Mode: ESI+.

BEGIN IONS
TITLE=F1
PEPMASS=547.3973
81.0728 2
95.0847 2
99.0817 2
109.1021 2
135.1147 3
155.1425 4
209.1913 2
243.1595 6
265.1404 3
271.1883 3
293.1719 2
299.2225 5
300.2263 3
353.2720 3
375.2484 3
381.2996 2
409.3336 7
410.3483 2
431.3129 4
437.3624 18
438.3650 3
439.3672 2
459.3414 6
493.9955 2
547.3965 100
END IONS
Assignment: Tentative composition C31H56NaO6+. RT = 649 s.
Assigned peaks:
547.3965 C31H56NaO6+ precursor
437.3624 C25H50NaO4+
409.3336 C25H45O4+
381.2996 C21H42NaO4+
299.2225 C17H31O4+
271.1883 C13H28NaO4+
243.1595 C13H23O4+
209.1913 C14H25O+
109.1021 C8H13+
99.0817 C6H11O+

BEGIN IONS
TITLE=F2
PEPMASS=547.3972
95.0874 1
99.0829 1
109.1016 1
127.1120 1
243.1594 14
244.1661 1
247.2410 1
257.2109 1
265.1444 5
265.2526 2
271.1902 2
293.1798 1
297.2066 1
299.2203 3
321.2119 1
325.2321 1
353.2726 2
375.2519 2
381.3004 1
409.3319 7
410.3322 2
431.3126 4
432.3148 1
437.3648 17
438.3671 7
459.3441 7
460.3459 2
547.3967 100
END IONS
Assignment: Tentative composition C31H56NaO6+. RT = 649 s.
Assigned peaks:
547.3967 C31H56NaO6+ precursor
437.3648 C27H49O4+
375.2519 C21H36NaO4+
299.2203 C15H32NaO4+
297.2066 C17H29O4+
265.1444 C15H21O4+
243.1594 C13H23O4+
127.1120 C8H15O+
109.1016 C8H13+

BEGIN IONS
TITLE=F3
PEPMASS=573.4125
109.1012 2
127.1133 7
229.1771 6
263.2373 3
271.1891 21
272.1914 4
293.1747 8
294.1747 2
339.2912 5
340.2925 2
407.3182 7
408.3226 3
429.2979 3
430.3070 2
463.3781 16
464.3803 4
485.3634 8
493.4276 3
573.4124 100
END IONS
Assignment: Tentative composition C33H58NaO6+. RT = 652 s.
Assigned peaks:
573.4124 C33H58NaO6+ precursor
493.4276 C31H57O4+ (C2HNaO2 lost)
463.3781 C27H52NaO4+
429.2979 C25H42NaO4+
407.3182 C25H43O4+
339.2912 C21H39O3+
271.1891 C13H28NaO4+
263.2373 C18H31O+
127.1133 C8H15O+
109.1012 C8H13+

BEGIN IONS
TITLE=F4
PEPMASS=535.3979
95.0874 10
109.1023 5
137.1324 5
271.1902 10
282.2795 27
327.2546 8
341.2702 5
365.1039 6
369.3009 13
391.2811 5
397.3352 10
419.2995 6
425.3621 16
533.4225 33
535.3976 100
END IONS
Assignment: Tentative composition C30H56NaO6+. RT = 656 s

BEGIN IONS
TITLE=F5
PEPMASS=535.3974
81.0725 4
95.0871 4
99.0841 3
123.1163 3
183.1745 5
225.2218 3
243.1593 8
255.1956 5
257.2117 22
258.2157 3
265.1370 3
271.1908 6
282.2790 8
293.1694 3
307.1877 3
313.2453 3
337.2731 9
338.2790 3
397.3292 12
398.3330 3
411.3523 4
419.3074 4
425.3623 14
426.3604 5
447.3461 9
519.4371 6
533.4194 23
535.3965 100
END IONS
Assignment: Ion formula C30H56NaO6+; adduct and structure open. This scan alone may not settle the call. RT = 658 s

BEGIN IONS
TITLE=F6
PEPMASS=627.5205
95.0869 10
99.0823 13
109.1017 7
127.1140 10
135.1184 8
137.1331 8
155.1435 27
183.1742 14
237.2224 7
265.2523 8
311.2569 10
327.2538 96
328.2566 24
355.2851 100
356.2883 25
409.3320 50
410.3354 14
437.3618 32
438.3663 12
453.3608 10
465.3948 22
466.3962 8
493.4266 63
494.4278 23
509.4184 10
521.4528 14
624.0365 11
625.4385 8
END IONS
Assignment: Small ions: 155.1435 C10H19O+, 137.1331 C10H17+, 109.1017 C8H13+. No formula scored well. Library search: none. RT = 661 s

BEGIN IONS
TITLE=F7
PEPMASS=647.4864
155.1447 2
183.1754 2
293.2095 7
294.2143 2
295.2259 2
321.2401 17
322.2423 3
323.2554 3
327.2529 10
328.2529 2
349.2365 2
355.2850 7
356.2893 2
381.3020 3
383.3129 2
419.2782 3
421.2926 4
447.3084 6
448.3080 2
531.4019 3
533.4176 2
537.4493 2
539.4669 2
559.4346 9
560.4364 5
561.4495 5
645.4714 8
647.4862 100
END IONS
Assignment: No formula scored well. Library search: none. RT = 664 s

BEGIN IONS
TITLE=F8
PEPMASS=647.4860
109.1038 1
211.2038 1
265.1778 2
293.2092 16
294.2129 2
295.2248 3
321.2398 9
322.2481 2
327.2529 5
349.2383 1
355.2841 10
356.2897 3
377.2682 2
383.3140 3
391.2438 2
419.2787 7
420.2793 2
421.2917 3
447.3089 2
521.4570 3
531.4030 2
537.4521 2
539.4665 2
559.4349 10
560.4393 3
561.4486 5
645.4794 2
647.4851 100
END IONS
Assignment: No formula scored well. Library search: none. RT = 667 s

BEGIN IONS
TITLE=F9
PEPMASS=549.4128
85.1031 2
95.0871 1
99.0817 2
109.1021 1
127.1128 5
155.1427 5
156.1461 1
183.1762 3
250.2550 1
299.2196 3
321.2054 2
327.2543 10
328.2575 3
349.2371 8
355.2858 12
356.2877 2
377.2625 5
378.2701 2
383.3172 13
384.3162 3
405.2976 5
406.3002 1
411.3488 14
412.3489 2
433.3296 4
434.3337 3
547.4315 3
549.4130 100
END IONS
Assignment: Tentative composition C31H58NaO6+. RT = 667 s.
Assigned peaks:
549.4130 C31H58NaO6+ precursor
433.3296 C25H46NaO4+
411.3488 C25H47O4+
383.3172 C23H43O4+
355.2858 C21H39O4+
349.2371 C19H34NaO4+
327.2543 C19H35O4+
321.2054 C17H30NaO4+
299.2196 C15H32NaO4+
155.1427 C10H19O+
127.1128 C8H15O+
109.1021 C8H13+
99.0817 C6H11O+

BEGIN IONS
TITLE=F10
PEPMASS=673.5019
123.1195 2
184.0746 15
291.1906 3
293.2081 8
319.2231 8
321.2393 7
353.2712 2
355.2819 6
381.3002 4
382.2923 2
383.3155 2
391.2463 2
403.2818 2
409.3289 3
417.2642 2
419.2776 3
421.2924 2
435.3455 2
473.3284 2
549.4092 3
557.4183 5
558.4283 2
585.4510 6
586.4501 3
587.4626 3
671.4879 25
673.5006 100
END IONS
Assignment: No formula scored well. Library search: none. RT = 668 s

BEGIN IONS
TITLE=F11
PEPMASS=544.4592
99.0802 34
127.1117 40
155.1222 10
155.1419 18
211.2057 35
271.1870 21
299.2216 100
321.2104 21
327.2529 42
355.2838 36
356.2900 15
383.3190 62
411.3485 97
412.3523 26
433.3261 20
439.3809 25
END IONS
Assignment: Ion formula C31H62NO6+; adduct and structure open. RT = 670 s

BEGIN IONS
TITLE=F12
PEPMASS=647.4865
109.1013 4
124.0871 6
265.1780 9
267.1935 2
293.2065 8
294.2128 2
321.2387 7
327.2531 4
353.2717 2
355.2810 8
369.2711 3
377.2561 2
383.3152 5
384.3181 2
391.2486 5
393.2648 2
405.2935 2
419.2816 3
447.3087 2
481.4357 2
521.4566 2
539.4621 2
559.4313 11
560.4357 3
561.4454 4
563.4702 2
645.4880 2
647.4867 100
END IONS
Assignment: Small ions: 124.0871 C6H10N3+, 109.1013 C8H13+. No formula scored well. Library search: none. RT = 671 s

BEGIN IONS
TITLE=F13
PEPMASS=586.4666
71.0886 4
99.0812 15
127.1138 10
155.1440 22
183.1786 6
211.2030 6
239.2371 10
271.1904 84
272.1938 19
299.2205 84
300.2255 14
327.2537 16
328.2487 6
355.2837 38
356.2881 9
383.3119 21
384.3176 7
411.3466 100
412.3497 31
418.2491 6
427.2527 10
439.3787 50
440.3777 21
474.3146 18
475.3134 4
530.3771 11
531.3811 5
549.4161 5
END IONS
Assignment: Small ions: 155.1440 C10H19O+, 99.0812 C6H11O+. No formula scored well. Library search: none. RT = 671 s

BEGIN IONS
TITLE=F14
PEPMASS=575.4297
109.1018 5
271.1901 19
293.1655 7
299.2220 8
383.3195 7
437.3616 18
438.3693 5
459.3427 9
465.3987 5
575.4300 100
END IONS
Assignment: Tentative composition C33H60NaO6+. RT = 672 s.
Assigned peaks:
575.4300 C33H60NaO6+ precursor
437.3616 C25H50NaO4+
299.2220 C17H31O4+
271.1901 C13H28NaO4+
109.1018 C8H13+

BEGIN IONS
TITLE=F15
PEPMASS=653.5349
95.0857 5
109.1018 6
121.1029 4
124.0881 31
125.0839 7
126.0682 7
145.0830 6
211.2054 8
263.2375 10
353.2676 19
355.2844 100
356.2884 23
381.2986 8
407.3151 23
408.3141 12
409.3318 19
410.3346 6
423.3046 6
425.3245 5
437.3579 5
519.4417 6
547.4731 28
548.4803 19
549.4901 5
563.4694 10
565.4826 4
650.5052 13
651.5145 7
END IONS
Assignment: Small ions: 109.1018 C8H13+, 95.0857 C7H11+. No formula scored well. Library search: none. RT = 673 s

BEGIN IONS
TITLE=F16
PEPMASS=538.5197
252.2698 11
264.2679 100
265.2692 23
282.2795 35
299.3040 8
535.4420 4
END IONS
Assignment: Ion formula C34H68NO3+; adduct and structure open. This scan alone may not settle the call. RT = 676 s

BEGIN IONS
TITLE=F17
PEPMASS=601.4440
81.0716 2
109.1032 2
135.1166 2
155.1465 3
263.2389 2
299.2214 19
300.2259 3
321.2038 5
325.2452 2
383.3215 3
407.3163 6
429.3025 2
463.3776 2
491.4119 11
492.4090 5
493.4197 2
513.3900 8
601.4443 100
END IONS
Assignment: Tentative composition C35H62NaO6+. RT = 678 s.
Assigned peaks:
601.4443 C35H62NaO6+ precursor
491.4119 C31H55O4+
463.3776 C27H52NaO4+
321.2038 C17H30NaO4+
299.2214 C15H32NaO4+
263.2389 C18H31O+
135.1166 C10H15+

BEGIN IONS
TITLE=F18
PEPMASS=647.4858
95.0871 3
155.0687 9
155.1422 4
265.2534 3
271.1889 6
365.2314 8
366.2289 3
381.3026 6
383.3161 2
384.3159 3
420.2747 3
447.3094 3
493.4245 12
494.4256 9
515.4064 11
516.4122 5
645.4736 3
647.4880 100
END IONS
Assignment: No formula scored well. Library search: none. RT = 682 s

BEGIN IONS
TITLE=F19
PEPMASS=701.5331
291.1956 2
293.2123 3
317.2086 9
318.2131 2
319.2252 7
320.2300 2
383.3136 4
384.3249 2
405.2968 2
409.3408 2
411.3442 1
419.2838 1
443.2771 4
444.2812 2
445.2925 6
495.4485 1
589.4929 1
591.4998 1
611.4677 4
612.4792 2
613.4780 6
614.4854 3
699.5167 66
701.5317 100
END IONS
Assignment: Tentative composition C41H74NaO7+. This scan alone may not settle the call. RT = 686 s

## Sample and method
Source given for the study: food metagenome
MS platform: maXis
Sample metadata: extract: ethanol; method: C18 reversed-phase UHPLC, maXis Impact, positive mode; material: yogurt
Project: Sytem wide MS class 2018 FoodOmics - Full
